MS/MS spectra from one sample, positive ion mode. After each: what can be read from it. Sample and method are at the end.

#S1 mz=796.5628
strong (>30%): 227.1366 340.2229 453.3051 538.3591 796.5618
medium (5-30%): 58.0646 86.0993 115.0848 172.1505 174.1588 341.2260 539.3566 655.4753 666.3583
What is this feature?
Small ions: 174.1588 C8H20N3O+, 58.0646 C3H8N+. Eluted at 283 s.

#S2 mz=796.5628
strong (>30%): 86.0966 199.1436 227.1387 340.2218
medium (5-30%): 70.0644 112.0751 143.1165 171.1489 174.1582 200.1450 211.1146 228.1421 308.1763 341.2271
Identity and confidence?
Small ions: 86.0966 C5H12N+, 70.0644 C4H8N+. Possible markers: 86.0966 (leucine or isoleucine immonium). Eluted at 283 s.

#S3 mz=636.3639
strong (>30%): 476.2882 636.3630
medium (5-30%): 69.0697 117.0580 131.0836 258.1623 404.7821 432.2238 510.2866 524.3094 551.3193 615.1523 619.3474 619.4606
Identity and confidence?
Small ions: 69.0697 C5H9+. Eluted at 284 s.

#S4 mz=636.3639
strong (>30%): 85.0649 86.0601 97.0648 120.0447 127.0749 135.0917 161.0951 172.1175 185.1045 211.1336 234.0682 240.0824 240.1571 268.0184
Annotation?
Small ions: 135.0917 C8H11N2+, 86.0601 C4H8NO+, 85.0649 C5H9O+. Eluted at 284 s.

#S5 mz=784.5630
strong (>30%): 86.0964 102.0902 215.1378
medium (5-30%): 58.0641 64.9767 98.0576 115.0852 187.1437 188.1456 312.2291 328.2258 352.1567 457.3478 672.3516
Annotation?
Small ions: 86.0964 C5H12N+, 58.0641 C3H8N+. Possible markers: 86.0964 (leucine or isoleucine immonium). Eluted at 284 s.

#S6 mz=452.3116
strong (>30%): 110.0701 [C5H8N3+]
medium (5-30%): 95.0843 103.0540 [C8H7+] 107.0823 [C3H11N2O2+] 113.0724 139.0498 [C6H7N2O2+] 156.0761 [C6H10N3O2+] 194.0965 [C14H12N+] 199.1449 [C10H19N2O2+] 310.1185 351.1785 383.1820 410.2947
weak (<5%): 93.0447 [C5H5N2+]
What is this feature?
Tentative composition C24H42N3O5+. This spectrum alone may not be enough to confirm it. (p = 0.52). Eluted at 284 s.

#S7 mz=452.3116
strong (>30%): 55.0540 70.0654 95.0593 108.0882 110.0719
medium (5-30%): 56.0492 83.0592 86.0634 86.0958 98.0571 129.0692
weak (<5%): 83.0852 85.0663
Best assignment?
Tentative formulas, best first: C24H42N3O5+ (score 0.57, explains 79%). Top candidate: [M+H]+ of C24H41N3O5. If C24H42N3O5+: fragment formulas: 129.0692 C10H9+, 110.0719 C5H8N3+, 95.0593 C5H7N2+, 86.0958 C5H12N+, 83.0852 C6H11+, 83.0592 C4H7N2+, 70.0654 C4H8N+, 56.0492 C3H6N+, 55.0540 C4H7+. Eluted at 284 s.

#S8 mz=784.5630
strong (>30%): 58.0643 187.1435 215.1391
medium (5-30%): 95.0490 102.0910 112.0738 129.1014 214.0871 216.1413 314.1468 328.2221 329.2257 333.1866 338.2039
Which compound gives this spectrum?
Small ions: 58.0643 C3H8N+. Eluted at 286 s.

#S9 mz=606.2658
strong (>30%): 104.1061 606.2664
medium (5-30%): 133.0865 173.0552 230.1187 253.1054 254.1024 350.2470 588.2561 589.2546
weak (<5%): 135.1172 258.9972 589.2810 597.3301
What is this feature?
Precursor loses H2O to 588.2561. Small ions: 173.0552 C6H9N2O4+, 135.1172 C10H15+, 133.0865 C6H13O3+, 104.1061 C5H14NO+. Possible markers: 133.0865 (polyethylene glycol unit), 104.1061 (choline). Tentative formulas, best first: C29H40N3O11+ (score 0.24, explains 83%). Eluted at 287 s.

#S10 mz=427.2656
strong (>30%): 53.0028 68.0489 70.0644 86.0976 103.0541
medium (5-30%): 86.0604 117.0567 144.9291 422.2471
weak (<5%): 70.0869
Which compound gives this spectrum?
Small ions: 103.0541 C8H7+, 86.0604 C4H8NO+, 70.0644 C4H8N+, 68.0489 C4H6N+. Possible markers: 70.0644 (proline immonium). Eluted at 288 s.

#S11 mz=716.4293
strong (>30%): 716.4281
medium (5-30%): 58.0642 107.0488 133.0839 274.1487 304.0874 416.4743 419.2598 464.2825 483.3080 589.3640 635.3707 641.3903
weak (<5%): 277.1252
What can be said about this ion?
Small ions: 58.0642 C3H8N+. Eluted at 288 s.

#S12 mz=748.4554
strong (>30%): 716.4286 [C43H54N7O3+ (loss of CH4O)] 748.4581 [C44H58N7O4+ (precursor)]
medium (5-30%): 419.2614 586.3319 [C40H44NO3+] 642.6506
weak (<5%): 117.0565 534.8317 663.3707 717.4329 742.7179
Identity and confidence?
Tentative composition C44H58N7O4+. (p = 0.50). Eluted at 289 s.

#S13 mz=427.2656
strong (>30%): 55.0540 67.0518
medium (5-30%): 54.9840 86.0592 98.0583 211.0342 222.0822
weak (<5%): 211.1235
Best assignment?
Small ions: 86.0592 C4H8NO+, 55.0540 C4H7+. Eluted at 289 s.

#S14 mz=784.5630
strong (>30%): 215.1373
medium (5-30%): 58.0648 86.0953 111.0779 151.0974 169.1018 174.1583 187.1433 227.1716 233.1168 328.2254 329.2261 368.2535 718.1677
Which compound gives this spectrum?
Small ions: 169.1018 C13H13+, 58.0648 C3H8N+. Eluted at 289 s.

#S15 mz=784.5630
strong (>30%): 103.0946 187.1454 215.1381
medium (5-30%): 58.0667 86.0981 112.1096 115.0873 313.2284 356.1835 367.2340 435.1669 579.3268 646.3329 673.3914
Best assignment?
Small ions: 115.0873 C5H11N2O+. Eluted at 291 s.

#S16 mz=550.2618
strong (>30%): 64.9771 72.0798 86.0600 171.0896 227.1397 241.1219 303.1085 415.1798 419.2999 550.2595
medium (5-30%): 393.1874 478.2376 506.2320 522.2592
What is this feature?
Small ions: 86.0600 C4H8NO+, 72.0798 C4H10N+. Eluted at 291 s.

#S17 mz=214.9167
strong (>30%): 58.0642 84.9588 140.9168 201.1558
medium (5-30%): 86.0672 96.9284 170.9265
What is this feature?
Likely inorganic or metal-containing ion. (p = 0.80). Eluted at 291 s.

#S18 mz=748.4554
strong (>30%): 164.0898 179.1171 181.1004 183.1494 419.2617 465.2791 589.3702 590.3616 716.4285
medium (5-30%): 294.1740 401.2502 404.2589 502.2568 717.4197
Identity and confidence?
Precursor loses CH4O to 716.4285. Eluted at 292 s.

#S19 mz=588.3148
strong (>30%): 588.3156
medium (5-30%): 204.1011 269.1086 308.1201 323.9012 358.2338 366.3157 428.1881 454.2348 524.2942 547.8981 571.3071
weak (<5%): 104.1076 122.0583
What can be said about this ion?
Small ions: 104.1076 C5H14NO+. Possible markers: 104.1076 (choline). Eluted at 292 s.

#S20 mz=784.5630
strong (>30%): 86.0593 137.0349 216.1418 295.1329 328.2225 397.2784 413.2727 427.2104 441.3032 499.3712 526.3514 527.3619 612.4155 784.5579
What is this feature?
Small ions: 86.0593 C4H8NO+. Eluted at 293 s.

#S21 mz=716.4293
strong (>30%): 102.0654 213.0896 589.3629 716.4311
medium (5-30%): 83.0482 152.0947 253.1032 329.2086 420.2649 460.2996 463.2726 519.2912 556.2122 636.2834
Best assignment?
Small ions: 102.0654 C3H8N3O+. Eluted at 293 s.

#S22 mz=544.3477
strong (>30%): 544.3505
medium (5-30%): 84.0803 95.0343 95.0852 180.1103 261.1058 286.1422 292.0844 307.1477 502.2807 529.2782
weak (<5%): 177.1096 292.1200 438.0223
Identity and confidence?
Small ions: 95.0852 C7H11+, 95.0343 C3H3N4+, 84.0803 C5H10N+. Possible markers: 84.0803 (lysine or pipecolate immonium). Eluted at 293 s.

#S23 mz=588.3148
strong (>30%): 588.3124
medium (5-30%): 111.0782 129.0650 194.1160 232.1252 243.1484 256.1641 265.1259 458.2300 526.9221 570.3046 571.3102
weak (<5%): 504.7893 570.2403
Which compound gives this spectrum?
Precursor loses H2O to 570.3046. Small ions: 129.0650 C5H9N2O2+. Eluted at 294 s.

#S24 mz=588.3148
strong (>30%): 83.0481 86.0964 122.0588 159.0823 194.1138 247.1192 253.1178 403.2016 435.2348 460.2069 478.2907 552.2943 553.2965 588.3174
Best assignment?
Precursor loses 2 H2O to 552.2943. Small ions: 86.0964 C5H12N+. Possible markers: 86.0964 (leucine or isoleucine immonium). Eluted at 294 s.

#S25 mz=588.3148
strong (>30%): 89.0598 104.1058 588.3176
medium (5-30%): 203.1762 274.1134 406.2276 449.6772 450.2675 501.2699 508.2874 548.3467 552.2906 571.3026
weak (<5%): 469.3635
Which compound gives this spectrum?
Small ions: 104.1058 C5H14NO+, 89.0598 C4H9O2+. Possible markers: 104.1058 (choline), 89.0598 (polyethylene glycol unit). Eluted at 296 s.

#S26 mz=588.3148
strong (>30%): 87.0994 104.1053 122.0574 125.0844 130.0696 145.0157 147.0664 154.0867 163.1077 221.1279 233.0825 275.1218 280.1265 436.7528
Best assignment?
Small ions: 154.0867 C8H12NO2+. Eluted at 296 s.

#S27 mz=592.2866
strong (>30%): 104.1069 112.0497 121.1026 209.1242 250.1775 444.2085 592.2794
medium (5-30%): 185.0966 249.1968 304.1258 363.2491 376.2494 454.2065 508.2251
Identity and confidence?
Small ions: 112.0497 C4H6N3O+, 104.1069 C5H14NO+. Possible markers: 104.1069 (choline). Eluted at 296 s.

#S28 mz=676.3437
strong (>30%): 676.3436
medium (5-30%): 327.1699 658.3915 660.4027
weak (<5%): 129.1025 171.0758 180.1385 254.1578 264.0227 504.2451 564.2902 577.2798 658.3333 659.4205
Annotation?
Precursor loses H2O to 658.3333. Small ions: 171.0758 C7H11N2O3+, 129.1025 C6H13N2O+. Eluted at 301 s.

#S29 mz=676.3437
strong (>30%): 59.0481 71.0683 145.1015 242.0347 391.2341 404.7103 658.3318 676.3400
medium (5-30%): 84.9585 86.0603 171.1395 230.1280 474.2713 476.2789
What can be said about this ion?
Precursor loses H2O to 658.3318. Small ions: 145.1015 C11H13+, 86.0603 C4H8NO+, 59.0481 C3H7O+. Eluted at 301 s.

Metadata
Organisms in the study include: Tolypocladium inflatum, Tolypocladium geodes, Tolypocladium cylindrosporum, Tolypocladium tundrense
Mass spectrometer: 6545 Q-TOF LC/MS
Preparation in this study: Fungal extracts were prefractionated and further separated by HPLC; fractions analysed on an Agilent 6545 Q-TOF LC/MS.
Title: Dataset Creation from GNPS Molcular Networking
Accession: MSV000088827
